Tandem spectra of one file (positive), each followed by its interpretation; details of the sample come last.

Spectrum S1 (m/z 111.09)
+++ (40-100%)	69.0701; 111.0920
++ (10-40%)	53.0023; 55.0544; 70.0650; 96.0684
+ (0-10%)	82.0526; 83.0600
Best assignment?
Small ions: 83.0600 C4H7N2+, 70.0650 C4H8N+, 69.0701 C5H9+, 55.0544 C4H7+. Often a marker: 70.0650 (proline immonium); isomers are possible. Eluted at 17.2 min.

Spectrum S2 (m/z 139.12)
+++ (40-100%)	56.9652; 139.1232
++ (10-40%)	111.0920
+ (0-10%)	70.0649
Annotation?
Unknown. Eluted at 17.2 min.

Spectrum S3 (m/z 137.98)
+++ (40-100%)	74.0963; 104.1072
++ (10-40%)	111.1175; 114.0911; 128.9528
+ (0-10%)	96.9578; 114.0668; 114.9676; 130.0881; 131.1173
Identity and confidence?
No annotation. Eluted at 17.1 min.

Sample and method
Organism or sample type: Homo sapiens
Instrument: Q Exactive
Study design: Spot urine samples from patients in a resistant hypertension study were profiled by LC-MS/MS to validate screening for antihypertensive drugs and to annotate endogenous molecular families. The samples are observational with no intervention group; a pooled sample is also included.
Clinical group: resistant hypertension patients
Material: urine
Extract: chloroform/methanol/water (1:3:1)
Method: pHILIC, Q Exactive, positive mode MS/MS
Smoking: NonSmoker
Data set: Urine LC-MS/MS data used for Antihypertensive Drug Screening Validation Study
